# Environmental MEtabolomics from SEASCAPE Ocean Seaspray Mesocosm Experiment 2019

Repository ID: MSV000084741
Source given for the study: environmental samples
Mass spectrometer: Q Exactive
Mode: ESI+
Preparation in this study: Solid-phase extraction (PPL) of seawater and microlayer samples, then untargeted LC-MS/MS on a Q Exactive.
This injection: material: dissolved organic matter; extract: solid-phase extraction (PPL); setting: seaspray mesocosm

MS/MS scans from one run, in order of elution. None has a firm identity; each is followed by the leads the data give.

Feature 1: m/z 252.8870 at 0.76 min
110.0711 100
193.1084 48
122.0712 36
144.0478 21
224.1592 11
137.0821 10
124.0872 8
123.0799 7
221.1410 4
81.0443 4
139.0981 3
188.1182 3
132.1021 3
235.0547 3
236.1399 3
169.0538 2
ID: Not annotated.

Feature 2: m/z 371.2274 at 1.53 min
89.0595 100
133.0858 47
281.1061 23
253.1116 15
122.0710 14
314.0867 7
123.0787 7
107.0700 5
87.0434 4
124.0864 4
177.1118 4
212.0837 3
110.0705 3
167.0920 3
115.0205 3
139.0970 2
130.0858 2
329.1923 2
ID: [M+H]+ of C16H34O9, probably Octaethylene glycol, OCCOCCOCCOCCOCCOCCOCCOCCO. Estimated probability 0.86.
Possible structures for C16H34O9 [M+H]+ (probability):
  0.86 Octaethylene glycol, OCCOCCOCCOCCOCCOCCOCCOCCO
  0.14 other
Assigned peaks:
  m/z 87.0434 C4H7O2+
  m/z 89.0595 C4H9O2+ (piece *CCOCCO)
  m/z 107.0700 C4H11O3+ (piece *OCCOCCO)
  m/z 133.0858 C6H13O3+ (piece *CCOCCOCCO)

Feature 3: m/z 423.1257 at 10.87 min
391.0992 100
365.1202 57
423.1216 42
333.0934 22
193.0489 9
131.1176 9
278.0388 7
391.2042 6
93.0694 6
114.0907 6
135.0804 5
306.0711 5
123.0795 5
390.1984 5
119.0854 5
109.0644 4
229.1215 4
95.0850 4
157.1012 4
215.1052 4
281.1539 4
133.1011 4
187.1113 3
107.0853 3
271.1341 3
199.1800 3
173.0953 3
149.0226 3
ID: Likely formula C18H24O10 ([M+Na]+, ion C18H24NaO10+). Estimated probability 0.80.
Possible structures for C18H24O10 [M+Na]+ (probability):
  0.25 COC(=O)C1=C(O)C(C(=O)OC)C2(O)C(C(=O)OC)C(C)CC1C2C(=O)OC
  0.75 other
Assigned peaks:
  m/z 93.0694 C7H9+
  m/z 109.0644 C7H9O+
  m/z 119.0854 C9H11+
  m/z 123.0795 C8H11O+
  m/z 135.0804 C9H11O+
  m/z 193.0489 C10H9O4+
  m/z 229.1215 C15H17O2+
  m/z 333.0934 C15H18NaO7+ loss of C3H6O3
  m/z 365.1202 C16H22NaO8+ loss of C2H2O2
  m/z 391.0992 C17H20NaO9+ loss of CH4O
  m/z 423.1216 precursor

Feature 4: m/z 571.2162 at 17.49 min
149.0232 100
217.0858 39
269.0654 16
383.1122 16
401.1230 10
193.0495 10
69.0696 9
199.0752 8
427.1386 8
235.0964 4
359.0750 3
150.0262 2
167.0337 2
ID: Ion formula probably C30H35O11+. Estimated probability 0.51.
Assigned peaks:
  m/z 69.0696 C5H9+
  m/z 149.0232 C8H5O3+
  m/z 193.0495 C10H9O4+
  m/z 199.0752 C13H11O2+
  m/z 217.0858 C13H13O3+
  m/z 235.0964 C13H15O4+
  m/z 269.0654 C12H13O7+
  m/z 383.1122 C21H19O7+
  m/z 401.1230 C21H21O8+
  m/z 427.1386 C23H23O8+

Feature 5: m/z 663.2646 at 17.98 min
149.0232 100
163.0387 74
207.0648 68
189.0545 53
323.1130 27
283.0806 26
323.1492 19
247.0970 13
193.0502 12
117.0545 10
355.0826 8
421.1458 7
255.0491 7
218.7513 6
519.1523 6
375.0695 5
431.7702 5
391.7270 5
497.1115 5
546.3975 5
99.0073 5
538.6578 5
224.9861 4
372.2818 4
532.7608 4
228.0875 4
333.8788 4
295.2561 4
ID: Ion formula probably C33H43O14+. Estimated probability 0.58.
Assigned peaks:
  m/z 99.0073 C4H3O3+
  m/z 117.0545 C5H9O3+
  m/z 149.0232 C8H5O3+
  m/z 163.0387 C9H7O3+
  m/z 189.0545 C11H9O3+
  m/z 193.0502 C10H9O4+
  m/z 207.0648 C11H11O4+
  m/z 247.0970 C14H15O4+
  m/z 255.0491 C11H11O7+
  m/z 283.0806 C13H15O7+
  m/z 323.1130 C16H19O7+
  m/z 323.1492 C17H23O6+
  m/z 375.0695 C18H15O9+

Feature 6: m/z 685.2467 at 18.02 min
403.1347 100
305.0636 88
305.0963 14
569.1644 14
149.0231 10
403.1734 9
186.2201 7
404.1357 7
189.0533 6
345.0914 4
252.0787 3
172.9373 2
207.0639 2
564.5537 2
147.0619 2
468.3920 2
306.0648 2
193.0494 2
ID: Likely formula C33H42O14 ([M+Na]+, ion C33H42NaO14+). Estimated probability 0.83.
Assigned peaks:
  m/z 149.0231 C8H5O3+
  m/z 305.0636 C13H14NaO7+
  m/z 305.0963 C23H13O+
  m/z 345.0914 C25H13O2+
  m/z 403.1347 C19H24NaO8+

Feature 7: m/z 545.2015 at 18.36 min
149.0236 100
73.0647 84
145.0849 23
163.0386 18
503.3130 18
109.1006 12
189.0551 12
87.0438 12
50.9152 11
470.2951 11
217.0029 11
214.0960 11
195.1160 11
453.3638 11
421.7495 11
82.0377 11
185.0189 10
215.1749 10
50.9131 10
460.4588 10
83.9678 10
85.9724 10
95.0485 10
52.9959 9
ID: Likely formula C28H32O11 ([M+H]+, ion C28H33O11+). Class: Benzene and substituted derivatives. Another ion of the same compound would help confirm this. Estimated probability 0.89.
Assigned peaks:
  m/z 73.0647 C4H9O+
  m/z 87.0438 C4H7O2+
  m/z 95.0485 C6H7O+
  m/z 109.1006 C8H13+
  m/z 145.0849 C7H13O3+
  m/z 149.0236 C8H5O3+
  m/z 163.0386 C9H7O3+
  m/z 189.0551 C11H9O3+
  m/z 195.1160 C15H15+

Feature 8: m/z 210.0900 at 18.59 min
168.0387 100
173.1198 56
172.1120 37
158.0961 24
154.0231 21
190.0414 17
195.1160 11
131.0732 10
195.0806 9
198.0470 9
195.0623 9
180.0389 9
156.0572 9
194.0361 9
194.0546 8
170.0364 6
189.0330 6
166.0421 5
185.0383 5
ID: Fragments with one fitting formula: 158.0961 C11H12N+.

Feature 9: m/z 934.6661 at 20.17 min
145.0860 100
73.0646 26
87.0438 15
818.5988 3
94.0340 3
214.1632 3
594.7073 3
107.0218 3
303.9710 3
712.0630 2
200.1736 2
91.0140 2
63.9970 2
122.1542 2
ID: Fragments with one fitting formula: 145.0860 C7H13O3+, 87.0438 C4H7O2+, 73.0646 C4H9O+.

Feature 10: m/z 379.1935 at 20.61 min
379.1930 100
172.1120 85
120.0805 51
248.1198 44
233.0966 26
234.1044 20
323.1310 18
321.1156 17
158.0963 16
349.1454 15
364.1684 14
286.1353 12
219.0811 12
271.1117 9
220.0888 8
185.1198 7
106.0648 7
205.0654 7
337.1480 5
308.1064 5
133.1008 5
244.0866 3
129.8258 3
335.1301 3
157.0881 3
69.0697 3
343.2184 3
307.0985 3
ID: Likely formula C24H27ClN2 ([M+H]+, ion C24H28ClN2+). Estimated probability 0.80.
Assigned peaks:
  m/z 106.0648 C7H8N+
  m/z 120.0805 C8H10N+
  m/z 133.1008 C10H13+
  m/z 158.0963 C11H12N+
  m/z 172.1120 C12H14N+
  m/z 219.0811 C13H14ClN+•
  m/z 220.0888 C13H15ClN+
  m/z 233.0966 C14H16ClN+•
  m/z 234.1044 C14H17ClN+
  m/z 248.1198 C15H19ClN+
  m/z 271.1117 C17H18ClN+•
  m/z 286.1353 C18H21ClN+ loss of C6H7N
  m/z 321.1156 C20H18ClN2+ loss of C4H10
  m/z 323.1310 C20H20ClN2+ loss of C4H8
  m/z 349.1454 C22H22ClN2+ loss of C2H6
  m/z 364.1684 C23H25ClN2+•
  m/z 379.1930 precursor

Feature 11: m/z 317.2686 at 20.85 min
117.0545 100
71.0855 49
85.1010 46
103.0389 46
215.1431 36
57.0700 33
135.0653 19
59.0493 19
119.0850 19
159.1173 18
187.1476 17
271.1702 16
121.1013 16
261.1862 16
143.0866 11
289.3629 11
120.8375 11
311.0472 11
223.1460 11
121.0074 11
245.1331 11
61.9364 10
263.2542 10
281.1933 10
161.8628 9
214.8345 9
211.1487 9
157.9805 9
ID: Likely formula C18H36O4 ([M+H]+, ion C18H37O4+). Estimated probability 0.74.
Assigned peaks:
  m/z 57.0700 C4H9+
  m/z 59.0493 C3H7O+
  m/z 71.0855 C5H11+
  m/z 85.1010 C6H13+
  m/z 103.0389 C4H7O3+
  m/z 117.0545 C5H9O3+
  m/z 119.0850 C9H11+
  m/z 121.1013 C9H13+
  m/z 135.0653 C5H11O4+
  m/z 159.1173 C12H15+

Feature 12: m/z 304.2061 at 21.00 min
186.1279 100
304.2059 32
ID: Ion formula C22H26N+; adduct and structure open. A better scan would help confirm this. Estimated probability 0.97.
Assigned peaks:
  m/z 186.1279 C13H16N+
  m/z 304.2059 precursor

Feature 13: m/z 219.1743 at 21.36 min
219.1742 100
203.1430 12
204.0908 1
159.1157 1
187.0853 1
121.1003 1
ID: Likely formula C15H22O ([M+H]+, ion C15H23O+). Estimated probability 0.72.
Possible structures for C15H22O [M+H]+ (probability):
  0.15 2,2,3,4,5,6,7-heptamethyl-4H-1-benzofuran, CC1=C2OC(C)(C)C(C)=C2C(C)C(C)=C1C
  0.09 CC=CC1CC=C2C(CCC(C)C2C=O)C1
  0.08 2-[1-methyl-2,4-bis(prop-1-en-2-yl)cyclohexyl]ethenone, C=C(C)C1CCC(C)(C=C=O)C(C(=C)C)C1
  0.68 other
Assigned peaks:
  m/z 121.1003 C9H13+ loss of C6H10O
  m/z 159.1157 C12H15+ loss of C3H8O
  m/z 203.1430 C14H19O+ loss of CH4
  m/z 219.1742 precursor

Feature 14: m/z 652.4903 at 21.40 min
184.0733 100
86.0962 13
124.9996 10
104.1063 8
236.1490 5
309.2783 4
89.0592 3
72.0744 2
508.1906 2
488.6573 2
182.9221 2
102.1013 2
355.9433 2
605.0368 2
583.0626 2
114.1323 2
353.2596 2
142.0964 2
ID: Ion formula probably C34H71NO8P+. Class: Glycerophospholipids. Estimated probability 0.87.
Assigned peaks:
  m/z 86.0962 C5H12N+
  m/z 104.1063 C5H14NO+
  m/z 124.9996 C2H6O4P+
  m/z 184.0733 C5H15NO4P+
  m/z 236.1490 C10H22NO5+
  m/z 309.2783 C20H37O2+
